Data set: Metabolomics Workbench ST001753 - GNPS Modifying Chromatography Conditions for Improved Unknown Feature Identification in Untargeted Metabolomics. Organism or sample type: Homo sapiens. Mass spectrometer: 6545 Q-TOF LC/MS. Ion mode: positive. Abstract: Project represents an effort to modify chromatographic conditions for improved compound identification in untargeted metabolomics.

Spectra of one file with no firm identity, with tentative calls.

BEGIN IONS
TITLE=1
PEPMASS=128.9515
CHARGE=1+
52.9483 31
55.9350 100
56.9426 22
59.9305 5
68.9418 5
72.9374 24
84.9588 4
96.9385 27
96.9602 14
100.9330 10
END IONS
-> Likely inorganic or metal-containing ion. Confidence 0.80.

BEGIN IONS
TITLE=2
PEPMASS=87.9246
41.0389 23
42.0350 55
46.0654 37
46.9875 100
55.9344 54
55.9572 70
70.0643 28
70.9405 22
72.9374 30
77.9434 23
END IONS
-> Likely inorganic or metal-containing ion. Confidence 0.80.

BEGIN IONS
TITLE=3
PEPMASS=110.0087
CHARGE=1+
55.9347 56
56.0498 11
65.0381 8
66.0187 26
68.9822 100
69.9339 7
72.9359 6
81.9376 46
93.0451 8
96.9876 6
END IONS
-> Likely inorganic or metal-containing ion. Confidence 0.80.

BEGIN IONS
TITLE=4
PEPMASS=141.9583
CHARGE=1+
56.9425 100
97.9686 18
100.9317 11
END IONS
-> Likely inorganic or metal-containing ion. Confidence 0.80.

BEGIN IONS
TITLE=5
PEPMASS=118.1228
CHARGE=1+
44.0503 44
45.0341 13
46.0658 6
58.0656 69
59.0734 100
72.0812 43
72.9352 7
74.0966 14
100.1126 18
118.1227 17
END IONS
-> Likely N,N-Diethylethanolamine, CCN(CC)CCO (C6H15NO, [M+H]+). Confidence 0.80.
Peak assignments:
  118.1227 C6H16NO+ precursor
  100.1126 C6H14N+ (H2O lost)
  74.0966 C4H12N+ (C2H4O lost)
  72.0812 C4H10N+ (C2H6O lost)
  58.0656 C3H8N+ (C3H8O lost)
  46.0658 C2H8N+ (C4H8O lost)
  45.0341 C2H5O+ (C4H11N lost)
  44.0503 C2H6N+ (C4H10O lost)
Chance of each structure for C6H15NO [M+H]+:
  N,N-Diethylethanolamine, CCN(CC)CCO (80%)
  none of these (20%)

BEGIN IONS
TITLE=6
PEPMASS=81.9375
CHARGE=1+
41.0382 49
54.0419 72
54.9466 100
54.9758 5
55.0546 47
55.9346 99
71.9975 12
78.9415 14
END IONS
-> No confident formula. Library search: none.

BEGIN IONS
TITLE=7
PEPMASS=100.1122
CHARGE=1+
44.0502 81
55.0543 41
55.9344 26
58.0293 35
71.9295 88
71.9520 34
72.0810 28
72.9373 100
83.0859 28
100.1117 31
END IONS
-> Likely formula C6H13N ([M+H]+, ion C6H14N+). Some main peaks are unassigned, so the spectrum may be mixed.

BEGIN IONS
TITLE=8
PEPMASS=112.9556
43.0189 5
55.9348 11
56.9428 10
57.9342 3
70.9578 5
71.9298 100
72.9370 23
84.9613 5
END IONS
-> Likely inorganic or metal-containing ion. Confidence 0.80.

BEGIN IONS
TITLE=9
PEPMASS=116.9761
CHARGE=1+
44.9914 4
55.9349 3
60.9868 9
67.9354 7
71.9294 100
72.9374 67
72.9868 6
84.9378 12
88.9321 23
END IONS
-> Likely inorganic or metal-containing ion. Confidence 0.80.

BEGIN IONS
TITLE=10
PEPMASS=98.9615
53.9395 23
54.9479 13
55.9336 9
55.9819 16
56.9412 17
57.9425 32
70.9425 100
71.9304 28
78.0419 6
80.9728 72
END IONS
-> Likely inorganic or metal-containing ion. Confidence 0.80.

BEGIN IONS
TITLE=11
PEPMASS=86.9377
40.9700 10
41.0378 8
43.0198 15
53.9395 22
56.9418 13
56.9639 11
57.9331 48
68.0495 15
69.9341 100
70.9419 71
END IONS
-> No confident formula. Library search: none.

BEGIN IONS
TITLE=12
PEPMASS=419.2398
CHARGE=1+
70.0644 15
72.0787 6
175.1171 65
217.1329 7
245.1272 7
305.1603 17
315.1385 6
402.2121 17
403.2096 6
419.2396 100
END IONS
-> The ion is C20H31N6O4+.

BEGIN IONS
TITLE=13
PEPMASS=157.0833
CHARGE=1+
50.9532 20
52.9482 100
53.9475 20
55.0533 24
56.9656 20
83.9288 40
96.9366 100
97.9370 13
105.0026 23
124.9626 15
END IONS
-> Low-mass fragments fit 55.0533 C4H7+. No confident formula. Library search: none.

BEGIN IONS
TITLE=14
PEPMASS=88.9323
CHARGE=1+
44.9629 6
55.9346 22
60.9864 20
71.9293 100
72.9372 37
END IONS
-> Likely inorganic or metal-containing ion. Confidence 0.80.

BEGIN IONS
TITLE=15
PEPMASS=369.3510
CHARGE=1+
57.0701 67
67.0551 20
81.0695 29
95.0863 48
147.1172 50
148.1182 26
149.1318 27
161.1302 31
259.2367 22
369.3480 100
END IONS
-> The ion is C27H45+.
